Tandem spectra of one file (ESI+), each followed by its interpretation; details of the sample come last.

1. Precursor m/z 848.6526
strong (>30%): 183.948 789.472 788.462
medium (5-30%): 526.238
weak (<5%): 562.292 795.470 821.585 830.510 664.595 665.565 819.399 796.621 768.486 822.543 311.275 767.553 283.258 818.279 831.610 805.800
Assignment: Tentative composition C50H91NO7P+. This scan alone may not settle the call. Much of the strong signal is not assigned to this ion. RT 1368 s.

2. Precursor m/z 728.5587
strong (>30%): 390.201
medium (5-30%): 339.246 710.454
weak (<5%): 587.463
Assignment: Composition C41H79NO7P+; not identified further. This scan alone may not settle the call. RT 1311 s.

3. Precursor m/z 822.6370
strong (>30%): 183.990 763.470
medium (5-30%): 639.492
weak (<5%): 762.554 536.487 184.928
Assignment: Tentative composition C48H89NO7P+. This scan alone may not settle the call. Much of the strong signal is not assigned to this ion. RT 1301 s.

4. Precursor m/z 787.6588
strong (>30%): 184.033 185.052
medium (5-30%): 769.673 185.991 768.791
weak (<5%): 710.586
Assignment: Tentative composition C45H90N2O6P+. What was isolated is the M+2 isotope of that ion. RT 1340 s.

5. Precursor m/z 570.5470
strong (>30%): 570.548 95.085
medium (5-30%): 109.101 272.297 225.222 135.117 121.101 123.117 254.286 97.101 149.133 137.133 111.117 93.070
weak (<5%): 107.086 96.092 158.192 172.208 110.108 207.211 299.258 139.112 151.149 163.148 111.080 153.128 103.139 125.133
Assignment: Tentative composition C35H72NO4+. This scan alone may not settle the call. Confidence 0.66. RT 1354 s.
Peak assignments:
93.070 C7H9+
95.085 C7H11+
97.101 C7H13+
107.086 C8H11+
109.101 C8H13+
111.080 C7H11O+
111.117 C8H15+
121.101 C9H13+
123.117 C9H15+
125.133 C9H17+
135.117 C10H15+
137.133 C10H17+
139.112 C9H15O+
149.133 C11H17+
151.149 C11H19+
153.128 C10H17O+
163.148 C12H19+
207.211 C15H27+
225.222 C15H29O+
299.258 C18H35O3+
570.548 C35H72NO4+ precursor

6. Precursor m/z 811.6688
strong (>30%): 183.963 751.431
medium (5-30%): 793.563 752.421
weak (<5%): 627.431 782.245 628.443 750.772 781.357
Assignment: Tentative composition C47H92N2O6P+. This scan alone may not settle the call. Much of the strong signal is not assigned to this ion. RT 1356 s.

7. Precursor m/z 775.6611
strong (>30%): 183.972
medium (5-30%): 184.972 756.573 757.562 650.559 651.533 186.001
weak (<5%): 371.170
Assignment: Tentative composition C44H90N2O6P+. What was isolated is the M+2 isotope of that ion. RT 1363 s.

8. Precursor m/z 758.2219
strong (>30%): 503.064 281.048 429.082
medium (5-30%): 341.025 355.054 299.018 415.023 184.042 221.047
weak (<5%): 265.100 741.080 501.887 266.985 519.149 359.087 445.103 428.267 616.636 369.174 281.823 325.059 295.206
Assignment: Reads as siloxane background ion. This scan alone may not settle the call. Confidence 0.93. RT 1359 s.

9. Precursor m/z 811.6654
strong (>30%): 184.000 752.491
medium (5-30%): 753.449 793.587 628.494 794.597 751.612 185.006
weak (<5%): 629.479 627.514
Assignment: A weak lead: SM 42:3;O2, C47H91N2O6P, [M+H]+. This scan alone may not settle the call. Confidence 0.67. RT 1325 s.
Peak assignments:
184.000 C3H7NO6P+
751.612 C44H84N2O5P+

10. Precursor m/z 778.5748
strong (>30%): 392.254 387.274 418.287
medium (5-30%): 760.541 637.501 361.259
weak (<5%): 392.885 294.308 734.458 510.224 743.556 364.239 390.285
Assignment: Tentative composition C45H81NO7P+. RT 1314 s.

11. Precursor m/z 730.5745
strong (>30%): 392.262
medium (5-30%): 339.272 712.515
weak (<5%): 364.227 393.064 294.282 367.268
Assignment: Composition C41H81NO7P+; not identified further. Class: Glycerophospholipids. This scan alone may not settle the call. Confidence 0.97. RT 1379 s.

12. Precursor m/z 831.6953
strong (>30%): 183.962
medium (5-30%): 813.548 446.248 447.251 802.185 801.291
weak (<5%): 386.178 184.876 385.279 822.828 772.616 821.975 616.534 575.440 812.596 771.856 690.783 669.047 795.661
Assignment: Tentative composition C47H96N2O7P+. This scan alone may not settle the call. RT 1366 s.

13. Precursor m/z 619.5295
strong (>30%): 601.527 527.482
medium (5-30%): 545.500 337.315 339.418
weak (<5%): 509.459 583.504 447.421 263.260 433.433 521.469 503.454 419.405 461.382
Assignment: Composition C39H71O5+; not identified further. This scan alone may not settle the call. RT 1343 s.

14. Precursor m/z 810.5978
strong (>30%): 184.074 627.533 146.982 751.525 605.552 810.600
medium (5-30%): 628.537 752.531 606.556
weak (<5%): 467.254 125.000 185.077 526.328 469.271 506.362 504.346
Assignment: Composition C44H86NNaO8P+; not identified further. This scan alone may not settle the call. Confidence 0.93. RT 1321 s.
Peak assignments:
146.982 C2H5NaO4P+
467.254 C23H41NaO6P+
605.552 C39H73O4+
751.525 C41H77NaO8P+
810.600 C44H86NNaO8P+ precursor

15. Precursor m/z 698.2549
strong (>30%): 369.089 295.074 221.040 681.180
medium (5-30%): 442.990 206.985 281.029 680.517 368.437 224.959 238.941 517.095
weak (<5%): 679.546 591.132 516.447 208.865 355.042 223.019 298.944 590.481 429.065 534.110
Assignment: Reads as siloxane background ion. This scan alone may not settle the call. Confidence 0.93. RT 1377 s.

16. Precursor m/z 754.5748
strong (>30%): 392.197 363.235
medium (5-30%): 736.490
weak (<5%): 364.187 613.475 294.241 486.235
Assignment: Tentative composition C43H81NO7P+. Class: Glycerophospholipids. This scan alone may not settle the call. Confidence 0.84. RT 1346 s.
Peak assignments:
392.197 C21H31NO4P+

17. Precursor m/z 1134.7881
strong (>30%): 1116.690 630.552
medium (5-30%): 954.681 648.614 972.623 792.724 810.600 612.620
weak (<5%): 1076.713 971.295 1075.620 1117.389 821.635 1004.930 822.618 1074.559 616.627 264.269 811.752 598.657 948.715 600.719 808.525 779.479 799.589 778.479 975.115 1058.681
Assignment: Tentative composition C60H112NO18+. This scan alone may not settle the call. RT 1360 s.

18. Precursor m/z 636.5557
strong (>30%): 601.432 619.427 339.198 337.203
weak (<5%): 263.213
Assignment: Composition C39H74NO5+; not identified further. This scan alone may not settle the call. Much of the strong signal is not assigned to this ion. RT 1338 s.

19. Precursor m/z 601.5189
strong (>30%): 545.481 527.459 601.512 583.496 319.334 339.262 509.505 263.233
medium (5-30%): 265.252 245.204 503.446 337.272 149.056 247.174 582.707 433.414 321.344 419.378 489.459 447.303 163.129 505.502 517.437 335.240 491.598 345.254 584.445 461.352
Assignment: Tentative composition C39H69O4+. RT 1350 s.

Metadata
Source: Homo sapiens
MS platform: LTQ Velos ETD
Study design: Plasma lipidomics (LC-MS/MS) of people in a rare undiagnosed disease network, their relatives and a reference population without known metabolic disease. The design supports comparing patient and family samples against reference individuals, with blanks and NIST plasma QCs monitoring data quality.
Material: blood plasma
Clinical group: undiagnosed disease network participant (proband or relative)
Method: LC-MS/MS lipidomics positive mode
Dataset: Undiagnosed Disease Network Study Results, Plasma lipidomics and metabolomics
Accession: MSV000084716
